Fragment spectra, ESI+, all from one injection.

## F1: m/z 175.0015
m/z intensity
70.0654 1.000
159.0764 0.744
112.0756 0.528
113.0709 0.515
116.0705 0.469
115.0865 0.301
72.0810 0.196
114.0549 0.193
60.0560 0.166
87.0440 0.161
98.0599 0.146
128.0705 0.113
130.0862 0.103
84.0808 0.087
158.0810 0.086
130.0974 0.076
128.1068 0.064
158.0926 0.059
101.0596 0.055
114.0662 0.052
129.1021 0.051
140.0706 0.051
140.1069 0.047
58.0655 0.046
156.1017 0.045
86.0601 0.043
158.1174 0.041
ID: Unassigned. RT 17 s.

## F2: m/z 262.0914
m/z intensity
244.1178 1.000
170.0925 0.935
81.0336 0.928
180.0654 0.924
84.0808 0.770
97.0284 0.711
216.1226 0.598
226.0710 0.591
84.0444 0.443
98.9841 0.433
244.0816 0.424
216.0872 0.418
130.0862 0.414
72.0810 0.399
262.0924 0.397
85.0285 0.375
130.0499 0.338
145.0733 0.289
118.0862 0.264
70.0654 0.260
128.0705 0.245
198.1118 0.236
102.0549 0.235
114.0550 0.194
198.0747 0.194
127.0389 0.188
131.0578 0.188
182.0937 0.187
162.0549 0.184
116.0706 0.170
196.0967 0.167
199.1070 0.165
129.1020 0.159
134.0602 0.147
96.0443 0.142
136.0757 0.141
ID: The ion is C10H16NO7+. (p = 0.94). RT 19 s.
Peaks: m/z 70.0654 C4H8N+; m/z 72.0810 C4H10N+; m/z 81.0336 C5H5O+; m/z 84.0444 C4H6NO+; m/z 84.0808 C5H10N+; m/z 85.0285 C4H5O2+; m/z 96.0443 C5H6NO+; m/z 97.0284 C5H5O2+; m/z 102.0549 C4H8NO2+; m/z 114.0550 C5H8NO2+; m/z 116.0706 C5H10NO2+; m/z 118.0862 C5H12NO2+; m/z 127.0389 C6H7O3+; m/z 128.0705 C6H10NO2+; m/z 130.0499 C5H8NO3+; m/z 130.0862 C6H12NO2+; m/z 134.0602 C8H8NO+; m/z 136.0757 C8H10NO+; m/z 162.0549 C9H8NO2+; m/z 180.0654 C9H10NO3+; m/z 216.0872 C9H14NO5+; m/z 226.0710 C10H12NO5+; m/z 244.0816 C10H14NO6+; m/z 262.0924 C10H16NO7+ (precursor)

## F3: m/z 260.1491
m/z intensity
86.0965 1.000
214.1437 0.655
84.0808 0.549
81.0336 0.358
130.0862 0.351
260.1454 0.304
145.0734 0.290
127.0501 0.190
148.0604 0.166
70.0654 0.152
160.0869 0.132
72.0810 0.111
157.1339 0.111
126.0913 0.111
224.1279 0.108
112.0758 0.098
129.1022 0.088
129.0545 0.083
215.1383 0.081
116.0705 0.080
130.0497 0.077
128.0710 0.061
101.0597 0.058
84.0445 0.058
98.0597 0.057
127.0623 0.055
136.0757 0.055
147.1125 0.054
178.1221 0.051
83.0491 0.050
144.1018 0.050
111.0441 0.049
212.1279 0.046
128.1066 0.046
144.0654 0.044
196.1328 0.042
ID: Tentative composition C12H22NO5+. (p = 0.78). RT 26 s.
Peaks: m/z 70.0654 C4H8N+; m/z 72.0810 C4H10N+; m/z 81.0336 C5H5O+; m/z 83.0491 C5H7O+; m/z 84.0445 C4H6NO+; m/z 84.0808 C5H10N+; m/z 86.0965 C5H12N+; m/z 98.0597 C5H8NO+; m/z 101.0597 C5H9O2+; m/z 111.0441 C6H7O2+; m/z 112.0758 C6H10NO+; m/z 116.0705 C5H10NO2+; m/z 126.0913 C7H12NO+; m/z 128.0710 C6H10NO2+; m/z 128.1066 C7H14NO+; m/z 129.0545 C6H9O3+; m/z 130.0497 C5H8NO3+; m/z 130.0862 C6H12NO2+; m/z 136.0757 C8H10NO+; m/z 144.0654 C6H10NO3+; m/z 144.1018 C7H14NO2+; m/z 148.0604 C5H10NO4+; m/z 178.1221 C11H16NO+; m/z 196.1328 C11H18NO2+; m/z 212.1279 C11H18NO3+; m/z 214.1437 C11H20NO3+; m/z 224.1279 C12H18NO3+

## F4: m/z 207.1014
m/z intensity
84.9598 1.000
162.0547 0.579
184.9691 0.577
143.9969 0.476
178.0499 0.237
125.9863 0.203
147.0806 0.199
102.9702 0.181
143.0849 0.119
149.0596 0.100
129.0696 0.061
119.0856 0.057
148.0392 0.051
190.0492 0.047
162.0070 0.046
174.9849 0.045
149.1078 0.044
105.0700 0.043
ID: Probably not a sample metabolite as such: calcium adduct ion, CaC6H19N2O3+. (p = 0.64). RT 66 s.

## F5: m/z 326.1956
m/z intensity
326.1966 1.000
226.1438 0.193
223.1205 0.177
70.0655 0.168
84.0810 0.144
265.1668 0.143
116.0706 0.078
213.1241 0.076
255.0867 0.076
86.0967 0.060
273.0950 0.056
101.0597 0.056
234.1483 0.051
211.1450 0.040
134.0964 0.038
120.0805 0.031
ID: Tentative formulas, best first: C17H28NO5+, score 0.53. Assuming C17H28NO5+: assigned ions: 234.1483 C14H20NO2+, 226.1438 C12H20NO3+, 134.0964 C9H12N+, 120.0805 C8H10N+, 116.0706 C5H10NO2+, 101.0597 C5H9O2+, 86.0967 C5H12N+, 84.0810 C5H10N+, 70.0655 C4H8N+. RT 69 s.

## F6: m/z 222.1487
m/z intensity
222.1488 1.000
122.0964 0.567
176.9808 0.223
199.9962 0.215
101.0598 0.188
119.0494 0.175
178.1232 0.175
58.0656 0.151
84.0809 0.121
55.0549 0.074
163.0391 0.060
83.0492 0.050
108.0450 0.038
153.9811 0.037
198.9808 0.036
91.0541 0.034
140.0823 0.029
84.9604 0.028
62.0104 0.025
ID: Tentative composition C13H20NO2+. (p = 0.76). RT 72 s.
Peaks: m/z 55.0549 C4H7+; m/z 58.0656 C3H8N+; m/z 83.0492 C5H7O+; m/z 84.0809 C5H10N+; m/z 91.0541 C7H7+; m/z 101.0598 C5H9O2+; m/z 108.0450 C6H6NO+; m/z 119.0494 C8H7O+; m/z 122.0964 C8H12N+; m/z 178.1232 C11H16NO+; m/z 222.1488 C13H20NO2+ (precursor)

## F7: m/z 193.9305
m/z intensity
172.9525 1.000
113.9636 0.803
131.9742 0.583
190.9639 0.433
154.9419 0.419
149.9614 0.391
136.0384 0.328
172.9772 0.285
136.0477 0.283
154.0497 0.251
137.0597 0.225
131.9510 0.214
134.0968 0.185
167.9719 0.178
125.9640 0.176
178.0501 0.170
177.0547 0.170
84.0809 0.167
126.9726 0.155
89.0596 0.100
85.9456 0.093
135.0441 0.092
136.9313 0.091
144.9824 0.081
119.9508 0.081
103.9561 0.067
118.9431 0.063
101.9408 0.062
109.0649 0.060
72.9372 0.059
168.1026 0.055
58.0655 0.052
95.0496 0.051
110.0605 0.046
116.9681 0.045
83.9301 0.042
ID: Likely inorganic or metal-containing ion. (p = 0.65). RT 78 s.

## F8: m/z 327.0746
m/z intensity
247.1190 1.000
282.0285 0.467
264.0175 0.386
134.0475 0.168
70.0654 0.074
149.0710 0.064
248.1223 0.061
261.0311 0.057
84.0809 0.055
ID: Neutral losses: SO3 to 247.1190. By mass alone: 84.0809 C5H10N+, 70.0654 C4H8N+. RT 91 s.

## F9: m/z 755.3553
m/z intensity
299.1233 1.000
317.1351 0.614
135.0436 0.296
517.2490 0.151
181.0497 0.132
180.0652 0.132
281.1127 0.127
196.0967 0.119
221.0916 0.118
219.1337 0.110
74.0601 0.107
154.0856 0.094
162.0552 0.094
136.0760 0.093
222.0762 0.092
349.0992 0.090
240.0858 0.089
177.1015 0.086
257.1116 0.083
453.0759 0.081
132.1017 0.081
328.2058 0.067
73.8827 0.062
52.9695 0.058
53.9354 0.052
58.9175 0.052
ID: By mass alone: 136.0760 C8H10NO+, 74.0601 C3H8NO+. Tentative formulas, best first: C31H55N4O17+, score 0.44. RT 95 s.

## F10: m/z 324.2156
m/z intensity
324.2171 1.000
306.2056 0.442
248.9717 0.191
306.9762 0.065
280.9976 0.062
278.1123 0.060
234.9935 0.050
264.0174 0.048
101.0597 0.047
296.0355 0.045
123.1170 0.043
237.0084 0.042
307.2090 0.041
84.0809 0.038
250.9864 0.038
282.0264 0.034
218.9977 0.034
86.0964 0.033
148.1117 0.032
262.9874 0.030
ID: Tentative composition C18H30NO4+. A better scan would help confirm this. RT 97 s.

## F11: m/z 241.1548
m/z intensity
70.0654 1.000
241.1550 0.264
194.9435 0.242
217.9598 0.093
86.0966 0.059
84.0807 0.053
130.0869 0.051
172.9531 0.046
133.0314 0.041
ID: C12H21N2O3+; most likely C12H20N2O3 as [M+H]+. No structure assigned. Likely class: Carboxylic acids and derivatives. (p = 0.71). RT 104 s.
Peaks: m/z 70.0654 C4H8N+; m/z 84.0807 C5H10N+; m/z 86.0966 C5H12N+; m/z 130.0869 C6H12NO2+; m/z 241.1550 C12H21N2O3+ (precursor)

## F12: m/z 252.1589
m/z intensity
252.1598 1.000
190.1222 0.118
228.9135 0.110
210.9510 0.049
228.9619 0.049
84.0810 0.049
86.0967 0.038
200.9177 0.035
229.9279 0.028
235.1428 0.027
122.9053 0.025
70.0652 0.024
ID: Tentative composition C14H22NO3+. RT 105 s.

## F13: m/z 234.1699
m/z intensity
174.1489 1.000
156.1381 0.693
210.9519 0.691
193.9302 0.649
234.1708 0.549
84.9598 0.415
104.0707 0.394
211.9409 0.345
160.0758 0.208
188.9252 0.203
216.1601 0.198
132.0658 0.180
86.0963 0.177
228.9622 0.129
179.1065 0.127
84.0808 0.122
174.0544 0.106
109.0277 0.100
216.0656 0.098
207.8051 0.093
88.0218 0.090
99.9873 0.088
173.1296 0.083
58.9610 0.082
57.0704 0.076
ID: C11H24NO4+; most likely C11H23NO4 as [M+H]+. No structure assigned. RT 107 s.

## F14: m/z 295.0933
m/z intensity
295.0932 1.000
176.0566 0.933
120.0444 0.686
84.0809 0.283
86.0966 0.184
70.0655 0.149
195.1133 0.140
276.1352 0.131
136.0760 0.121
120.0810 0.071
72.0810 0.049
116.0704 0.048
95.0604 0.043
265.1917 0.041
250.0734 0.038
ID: The ion is C14H11N6O2+. (p = 1.00). RT 131 s.
Possible structures for C14H12N6O3 [M+H-H2O]+ (probability): Pteroic acid, Nc1nc(O)c2nc(CNc3ccc(C(=O)O)cc3)cnc2n1 (30%); 4-[(2-amino-4-oxo-3H-pteridin-7-yl)methylamino]benzoic acid, Nc1nc2nc(CNc3ccc(C(=O)O)cc3)cnc2c(=O)[nH]1 (4%); none of these (66%)
Peaks: m/z 120.0444 C7H6NO+; m/z 176.0566 C7H6N5O+; m/z 250.0734 C13H8N5O+; m/z 295.0932 C14H11N6O2+ (precursor)

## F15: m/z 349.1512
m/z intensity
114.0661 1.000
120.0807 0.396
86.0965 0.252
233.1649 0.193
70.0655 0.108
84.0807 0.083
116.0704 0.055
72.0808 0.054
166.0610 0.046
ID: By mass alone: 120.0807 C8H10N+, 116.0704 C5H10NO2+, 86.0965 C5H12N+, 84.0807 C5H10N+, 72.0808 C4H10N+, 70.0655 C4H8N+. RT 147 s.

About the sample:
Organism or sample type: Mus musculus
Mass spectrometer: Q Exactive
Preparation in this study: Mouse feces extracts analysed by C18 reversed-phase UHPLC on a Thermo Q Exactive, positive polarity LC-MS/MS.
Genotype: wild type
Medium: normal chow diet
Material: feces
Study: SEED - Fpr1
